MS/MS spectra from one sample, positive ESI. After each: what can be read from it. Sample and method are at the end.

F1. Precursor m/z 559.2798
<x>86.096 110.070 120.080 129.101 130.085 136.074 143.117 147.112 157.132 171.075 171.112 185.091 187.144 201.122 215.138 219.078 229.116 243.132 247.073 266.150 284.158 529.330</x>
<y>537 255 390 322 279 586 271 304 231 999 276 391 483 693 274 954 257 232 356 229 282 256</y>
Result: By mass alone: 86.096 C5H12N+. Elutes at 3.2 min.

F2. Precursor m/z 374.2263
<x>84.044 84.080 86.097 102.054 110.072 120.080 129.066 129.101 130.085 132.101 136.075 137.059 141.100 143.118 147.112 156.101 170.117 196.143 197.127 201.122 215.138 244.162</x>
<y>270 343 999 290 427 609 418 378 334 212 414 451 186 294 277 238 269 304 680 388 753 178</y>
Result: Tentative composition C17H32N3O6+. Estimated probability 0.65. Elutes at 3.2 min.
Fragment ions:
  84.044: C4H6NO+
  84.080: C5H10N+
  86.097: C5H12N+
  102.054: C4H8NO2+
  120.080: C8H10N+
  129.066: C5H9N2O2+
  129.101: C6H13N2O+
  130.085: C6H12NO2+
  132.101: C6H14NO2+
  136.075: C8H10NO+
  137.059: C8H9O2+
  141.100: C7H13N2O+
  143.118: C7H15N2O+
  147.112: C6H15N2O2+
  156.101: C8H14NO2+
  170.117: C9H16NO2+
  196.143: C10H18N3O+
  197.127: C10H17N2O2+
  201.122: C9H17N2O3+
  215.138: C10H19N2O3+
  244.162: C11H22N3O3+

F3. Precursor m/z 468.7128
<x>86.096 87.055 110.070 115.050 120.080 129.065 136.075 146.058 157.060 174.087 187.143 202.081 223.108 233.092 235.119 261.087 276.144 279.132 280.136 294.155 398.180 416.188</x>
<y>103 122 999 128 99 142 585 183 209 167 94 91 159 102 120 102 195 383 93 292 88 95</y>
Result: By mass alone: 87.055 C3H7N2O+, 86.096 C5H12N+. Elutes at 3.0 min.

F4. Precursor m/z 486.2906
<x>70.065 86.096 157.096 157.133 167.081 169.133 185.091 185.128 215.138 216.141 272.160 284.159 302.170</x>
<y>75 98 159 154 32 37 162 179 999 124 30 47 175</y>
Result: Ion C22H40N5O7+, likely [M+H]+ of C22H39N5O7; structure open. Class: Polypeptides. A better scan would help confirm this. Estimated probability 0.90. Elutes at 3.0 min.
Fragment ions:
  70.065: C4H8N+
  86.096: C5H12N+
  157.096: C7H13N2O2+
  157.133: C8H17N2O+
  185.091: C8H13N2O3+
  185.128: C9H17N2O2+
  215.138: C10H19N2O3+
  284.159: C13H22N3O4+
  302.170: C13H24N3O5+

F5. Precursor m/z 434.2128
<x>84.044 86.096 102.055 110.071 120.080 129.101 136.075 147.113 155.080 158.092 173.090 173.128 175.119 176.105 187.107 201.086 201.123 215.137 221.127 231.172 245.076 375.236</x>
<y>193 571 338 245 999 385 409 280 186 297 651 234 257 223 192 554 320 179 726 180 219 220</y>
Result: By mass alone: 102.055 C4H8NO2+, 86.096 C5H12N+. Elutes at 3.0 min.

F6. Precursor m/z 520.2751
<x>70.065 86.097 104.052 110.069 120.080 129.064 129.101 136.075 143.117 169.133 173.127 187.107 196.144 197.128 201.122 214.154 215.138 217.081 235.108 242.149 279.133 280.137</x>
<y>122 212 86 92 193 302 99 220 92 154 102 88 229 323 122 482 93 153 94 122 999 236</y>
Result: By mass alone: 86.097 C5H12N+, 70.065 C4H8N+. Elutes at 3.2 min.

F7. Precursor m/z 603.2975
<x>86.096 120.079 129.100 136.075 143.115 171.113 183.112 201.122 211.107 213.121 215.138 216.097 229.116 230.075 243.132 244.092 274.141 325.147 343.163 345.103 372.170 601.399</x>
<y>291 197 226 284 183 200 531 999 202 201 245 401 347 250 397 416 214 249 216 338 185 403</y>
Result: By mass alone: 86.096 C5H12N+. Elutes at 2.9 min.

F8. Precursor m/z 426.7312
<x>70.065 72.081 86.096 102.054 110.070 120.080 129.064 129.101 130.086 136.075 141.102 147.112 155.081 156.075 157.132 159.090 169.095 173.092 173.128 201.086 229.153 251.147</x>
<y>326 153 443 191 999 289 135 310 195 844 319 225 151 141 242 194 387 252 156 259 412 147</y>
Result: By mass alone: 102.054 C4H8NO2+, 86.096 C5H12N+, 72.081 C4H10N+, 70.065 C4H8N+. Elutes at 3.0 min.

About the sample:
Source: Mus musculus
Instrument: maXis
Preparation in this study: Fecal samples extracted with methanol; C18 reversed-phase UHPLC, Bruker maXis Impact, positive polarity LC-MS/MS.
Material: feces
Extract: methanol
Method: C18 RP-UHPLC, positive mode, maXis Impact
Study: SEED Mouse Fecal
Repository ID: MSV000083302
